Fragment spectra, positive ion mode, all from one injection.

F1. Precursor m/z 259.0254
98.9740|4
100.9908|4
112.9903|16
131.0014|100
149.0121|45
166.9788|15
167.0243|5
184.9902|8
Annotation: Likely metal adduct ion. Estimated probability 0.82. tR 1.1 min.

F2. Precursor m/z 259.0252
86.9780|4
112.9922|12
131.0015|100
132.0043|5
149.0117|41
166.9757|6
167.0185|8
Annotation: Likely metal adduct ion. Estimated probability 0.82. tR 2.7 min.

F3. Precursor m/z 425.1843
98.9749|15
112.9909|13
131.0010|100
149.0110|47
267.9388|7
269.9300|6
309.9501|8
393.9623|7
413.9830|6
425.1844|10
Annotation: Ranked ion formulas (unconfirmed): C21H30ClN2O5+ (score 0.09, explains 60%). tR 5.7 min.

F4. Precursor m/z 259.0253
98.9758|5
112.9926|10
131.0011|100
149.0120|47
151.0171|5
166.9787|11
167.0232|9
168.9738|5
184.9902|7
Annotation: Likely metal adduct ion. Estimated probability 0.82. tR 0.0 min.

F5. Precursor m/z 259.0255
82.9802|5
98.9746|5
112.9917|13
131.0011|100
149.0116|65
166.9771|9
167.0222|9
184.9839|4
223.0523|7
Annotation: Likely metal adduct ion. Estimated probability 0.82. tR 13.6 min.

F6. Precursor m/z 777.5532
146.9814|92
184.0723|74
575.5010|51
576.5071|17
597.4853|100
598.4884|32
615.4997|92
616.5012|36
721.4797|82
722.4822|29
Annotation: Losses from the precursor: C6H10O5 to 615.4997. tR 9.1 min.

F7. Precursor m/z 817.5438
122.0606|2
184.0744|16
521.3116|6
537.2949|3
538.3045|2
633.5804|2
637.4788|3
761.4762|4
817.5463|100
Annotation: Losses from the precursor: C6H12O6 to 637.4788. By mass alone: 122.0606 C7H8NO+. tR 10.0 min.

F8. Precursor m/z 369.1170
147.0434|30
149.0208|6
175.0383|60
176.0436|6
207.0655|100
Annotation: Composition C17H21O9+; not identified further. Likely class: Cinnamic acids and derivatives. Estimated probability 0.99. tR 4.1 min.
Candidates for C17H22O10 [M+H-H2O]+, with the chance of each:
Sinapoylhexoside, COc1cc(C=CC(=O)OC2OC(CO)C(O)C(O)C2O)cc(OC)c1O 0.23
COc1cc(C=CC(=O)OCC2OC(O)C(O)C(O)C2O)cc(OC)c1O 0.03
not listed 0.74
Assigned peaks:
147.0434: C9H7O2+
175.0383: C10H7O3+
207.0655: C11H11O4+

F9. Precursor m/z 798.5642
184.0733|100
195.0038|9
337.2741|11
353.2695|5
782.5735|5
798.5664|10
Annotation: Ion C44H81NO9P+, likely [M+H]+ of C44H80NO9P; structure open. Likely class: Glycerophospholipids. Estimated probability 0.80. tR 10.1 min.
Assigned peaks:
184.0733: C5H15NO4P+
337.2741: C21H37O3+
353.2695: C21H37O4+
798.5664: precursor

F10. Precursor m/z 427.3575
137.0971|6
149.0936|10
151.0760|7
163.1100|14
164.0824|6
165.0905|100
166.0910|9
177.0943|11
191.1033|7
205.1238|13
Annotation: Ion formula probably C29H47O2+. This spectrum alone may not be enough to confirm it. Estimated probability 0.78. tR 10.7 min.
Candidates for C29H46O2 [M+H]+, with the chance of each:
Stigmast-4-ene-3,6-dione, CCC(CCC(C)C1CCC2C3CC(=O)C4=CC(=O)CCC4(C)C3CCC12C)C(C)C 0.28
CCC(CCC(C)C1CCC2(C)C1CCC1C2CC(=O)C2=CC(=O)CCC21C)C(C)C 0.04
not listed 0.68
Assigned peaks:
137.0971: C9H13O+
151.0760: C9H11O2+
165.0905: C10H13O2+

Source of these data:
Source given for the study: food metagenome
MS platform: maXis
Run details: method: C18 reverse phase UHPLC, ESI positive, Bruker maXis impact HD; food category: food_source_plant; extract: ethanol-water (19:1); material: Cookie_NFS; setting: solid material, frozen
Study: GFOP - Food - Beverage - Data set 1
